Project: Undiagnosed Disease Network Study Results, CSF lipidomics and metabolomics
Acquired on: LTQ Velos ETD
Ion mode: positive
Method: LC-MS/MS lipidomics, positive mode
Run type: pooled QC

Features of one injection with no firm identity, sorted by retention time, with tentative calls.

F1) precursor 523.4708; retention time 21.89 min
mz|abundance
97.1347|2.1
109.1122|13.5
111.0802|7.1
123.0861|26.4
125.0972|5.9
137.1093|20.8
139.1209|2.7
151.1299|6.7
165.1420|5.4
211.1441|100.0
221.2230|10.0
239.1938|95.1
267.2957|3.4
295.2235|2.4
The ion is C33H63O4+. A better scan would help confirm this.

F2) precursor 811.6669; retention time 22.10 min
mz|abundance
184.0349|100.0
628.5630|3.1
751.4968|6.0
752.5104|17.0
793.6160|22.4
Ion formula probably C47H92N2O6P+. A better scan would help confirm this.

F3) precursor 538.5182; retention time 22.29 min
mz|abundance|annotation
254.2968|12.7|
272.2672|3.6|
282.2790|100.0|C18H36NO+
282.9963|2.5|
300.3050|36.1|
310.3433|41.0|
328.3087|13.9|
Ion C34H68NO3+, likely [M+H]+ of C34H67NO3; structure open. Confidence 0.70.
Possible structures for C34H67NO3 [M+H]+ (probability): CCCCCCCCCCCCCCCCCCCCCCCCCCCC(=O)NC(CC(C)C)C(=O)O, p=0.16; 2-(hexadecanoylamino)ethyl hexadecanoate, CCCCCCCCCCCCCCCC(=O)NCCOC(=O)CCCCCCCCCCCCCCC, p=0.07; none of these, p=0.77

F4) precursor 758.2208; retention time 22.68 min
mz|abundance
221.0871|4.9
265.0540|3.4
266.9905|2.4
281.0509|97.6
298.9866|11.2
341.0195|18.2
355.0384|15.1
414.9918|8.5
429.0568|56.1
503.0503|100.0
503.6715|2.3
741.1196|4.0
Likely siloxane background ion. A better scan would help confirm this. Confidence 0.93.

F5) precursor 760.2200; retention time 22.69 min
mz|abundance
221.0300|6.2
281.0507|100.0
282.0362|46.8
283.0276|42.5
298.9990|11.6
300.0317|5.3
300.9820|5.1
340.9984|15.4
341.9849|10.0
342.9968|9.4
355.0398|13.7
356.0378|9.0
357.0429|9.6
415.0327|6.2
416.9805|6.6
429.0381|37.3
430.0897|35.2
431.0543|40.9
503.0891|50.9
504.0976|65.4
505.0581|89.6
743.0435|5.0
Likely siloxane background ion. A better scan would help confirm this. Confidence 0.93.

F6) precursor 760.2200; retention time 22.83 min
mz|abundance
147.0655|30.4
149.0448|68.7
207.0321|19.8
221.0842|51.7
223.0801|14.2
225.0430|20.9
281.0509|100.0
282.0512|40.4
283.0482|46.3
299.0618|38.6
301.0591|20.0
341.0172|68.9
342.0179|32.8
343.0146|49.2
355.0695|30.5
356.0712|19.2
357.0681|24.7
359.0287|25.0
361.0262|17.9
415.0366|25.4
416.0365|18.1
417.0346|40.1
Low-mass fragments fit 149.0448 C5H9O5+, 147.0655 C6H11O4+.

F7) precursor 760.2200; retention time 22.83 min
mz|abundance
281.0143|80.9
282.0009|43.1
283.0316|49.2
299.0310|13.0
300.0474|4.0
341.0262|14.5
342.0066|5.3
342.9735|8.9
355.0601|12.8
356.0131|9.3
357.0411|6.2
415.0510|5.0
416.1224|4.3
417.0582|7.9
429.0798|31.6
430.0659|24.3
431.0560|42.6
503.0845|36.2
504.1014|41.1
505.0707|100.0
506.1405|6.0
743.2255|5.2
Likely siloxane background ion. A better scan would help confirm this. Confidence 0.93.

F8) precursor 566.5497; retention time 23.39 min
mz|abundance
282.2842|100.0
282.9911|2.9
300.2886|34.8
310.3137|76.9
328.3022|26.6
The ion is C36H72NO3+. Some main peaks are unassigned, so the spectrum may be mixed.

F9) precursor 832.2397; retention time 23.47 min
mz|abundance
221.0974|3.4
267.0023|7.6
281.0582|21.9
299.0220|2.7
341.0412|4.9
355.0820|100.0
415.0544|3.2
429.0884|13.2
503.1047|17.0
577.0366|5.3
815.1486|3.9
Likely siloxane background ion. A better scan would help confirm this. Confidence 0.93.

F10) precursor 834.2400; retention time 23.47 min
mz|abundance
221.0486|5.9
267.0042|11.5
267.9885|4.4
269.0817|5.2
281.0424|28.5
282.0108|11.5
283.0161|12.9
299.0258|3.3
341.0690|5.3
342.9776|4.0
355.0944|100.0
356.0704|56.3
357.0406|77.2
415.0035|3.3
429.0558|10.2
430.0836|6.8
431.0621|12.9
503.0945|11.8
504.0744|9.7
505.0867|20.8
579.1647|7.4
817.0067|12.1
Likely siloxane background ion. A better scan would help confirm this. Confidence 0.93.

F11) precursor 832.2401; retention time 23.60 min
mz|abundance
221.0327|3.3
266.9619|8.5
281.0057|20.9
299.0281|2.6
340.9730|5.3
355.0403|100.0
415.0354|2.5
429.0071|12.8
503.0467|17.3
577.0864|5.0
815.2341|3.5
Likely siloxane background ion. A better scan would help confirm this. Confidence 0.93.

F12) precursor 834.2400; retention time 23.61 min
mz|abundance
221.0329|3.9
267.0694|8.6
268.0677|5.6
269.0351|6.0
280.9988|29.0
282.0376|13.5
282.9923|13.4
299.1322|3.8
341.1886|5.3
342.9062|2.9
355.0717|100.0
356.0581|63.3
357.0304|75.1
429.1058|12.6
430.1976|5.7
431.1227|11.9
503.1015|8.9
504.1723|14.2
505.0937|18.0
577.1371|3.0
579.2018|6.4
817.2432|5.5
Likely siloxane background ion. A better scan would help confirm this. Confidence 0.93.

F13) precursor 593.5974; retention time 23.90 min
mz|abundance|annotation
309.3268|20.2|C20H41N2+
310.3105|100.0|C20H40NO+
327.3371|25.2|C20H43N2O+
Likely CCCCCCCCCCCCCCCCCC(=O)NCCNC(=O)CCCCCCCCCCCCCCCCC or a close isomer (C38H76N2O2, [M+H]+). Class: Fatty Acyls. Confidence 0.75.
Possible structures for C38H76N2O2 [M+H]+ (probability): CCCCCCCCCCCCCCCCCC(=O)NCCNC(=O)CCCCCCCCCCCCCCCCC, p=0.75; none of these, p=0.25

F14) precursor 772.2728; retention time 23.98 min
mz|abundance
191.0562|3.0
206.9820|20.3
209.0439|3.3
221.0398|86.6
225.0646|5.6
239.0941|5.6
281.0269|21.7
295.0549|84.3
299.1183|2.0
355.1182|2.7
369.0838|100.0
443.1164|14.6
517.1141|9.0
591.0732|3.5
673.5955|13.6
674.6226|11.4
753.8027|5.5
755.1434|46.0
Likely siloxane background ion. A better scan would help confirm this. Confidence 0.93.

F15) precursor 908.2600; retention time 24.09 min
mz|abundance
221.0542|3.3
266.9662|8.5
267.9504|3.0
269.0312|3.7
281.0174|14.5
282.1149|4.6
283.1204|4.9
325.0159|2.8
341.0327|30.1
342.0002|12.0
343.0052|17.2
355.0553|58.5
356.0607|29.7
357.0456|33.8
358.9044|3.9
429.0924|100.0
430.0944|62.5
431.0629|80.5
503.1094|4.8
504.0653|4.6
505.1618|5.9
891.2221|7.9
Likely siloxane background ion. A better scan would help confirm this. Confidence 0.93.

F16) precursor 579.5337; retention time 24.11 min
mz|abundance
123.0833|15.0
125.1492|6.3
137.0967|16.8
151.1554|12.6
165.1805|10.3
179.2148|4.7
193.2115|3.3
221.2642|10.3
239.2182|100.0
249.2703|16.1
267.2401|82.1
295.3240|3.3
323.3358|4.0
The ion is C37H71O4+. A better scan would help confirm this.

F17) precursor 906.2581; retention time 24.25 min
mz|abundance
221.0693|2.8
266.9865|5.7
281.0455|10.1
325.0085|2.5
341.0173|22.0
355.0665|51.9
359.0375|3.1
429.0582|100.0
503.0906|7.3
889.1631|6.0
Likely siloxane background ion. A better scan would help confirm this. Confidence 0.93.

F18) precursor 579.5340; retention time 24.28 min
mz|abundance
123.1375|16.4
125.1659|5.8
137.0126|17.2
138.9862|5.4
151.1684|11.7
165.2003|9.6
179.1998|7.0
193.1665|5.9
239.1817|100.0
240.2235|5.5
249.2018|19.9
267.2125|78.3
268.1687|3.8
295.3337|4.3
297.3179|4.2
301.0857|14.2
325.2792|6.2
The ion is C37H71O4+. A better scan would help confirm this.

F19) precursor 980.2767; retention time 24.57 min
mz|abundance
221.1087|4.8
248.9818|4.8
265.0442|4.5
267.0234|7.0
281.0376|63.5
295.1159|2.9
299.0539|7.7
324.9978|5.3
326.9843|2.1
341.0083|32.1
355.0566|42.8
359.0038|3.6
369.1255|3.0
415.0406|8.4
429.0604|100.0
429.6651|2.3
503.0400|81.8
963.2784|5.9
Likely siloxane background ion. A better scan would help confirm this. Confidence 0.93.

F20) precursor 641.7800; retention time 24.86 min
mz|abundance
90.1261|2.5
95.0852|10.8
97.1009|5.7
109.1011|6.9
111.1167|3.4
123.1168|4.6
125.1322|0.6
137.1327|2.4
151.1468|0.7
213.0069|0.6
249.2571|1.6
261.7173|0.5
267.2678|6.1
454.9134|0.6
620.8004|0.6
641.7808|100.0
Low-mass fragments fit 137.1327 C10H17+, 125.1322 C9H17+, 123.1168 C9H15+, 111.1167 C8H15+, 109.1011 C8H13+, 97.1009 C7H13+, 95.0852 C7H11+.

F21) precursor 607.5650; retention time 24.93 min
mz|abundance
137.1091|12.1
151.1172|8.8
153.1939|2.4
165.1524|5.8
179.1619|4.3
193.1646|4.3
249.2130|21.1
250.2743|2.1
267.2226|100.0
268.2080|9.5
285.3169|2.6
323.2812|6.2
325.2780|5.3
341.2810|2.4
The ion is C39H75O4+. A better scan would help confirm this.

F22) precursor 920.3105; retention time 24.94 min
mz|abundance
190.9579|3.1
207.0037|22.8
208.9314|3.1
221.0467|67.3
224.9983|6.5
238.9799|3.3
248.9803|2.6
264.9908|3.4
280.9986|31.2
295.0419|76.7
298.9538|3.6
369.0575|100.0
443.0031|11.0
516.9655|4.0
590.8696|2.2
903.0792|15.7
Likely siloxane background ion. A better scan would help confirm this. Confidence 0.93.
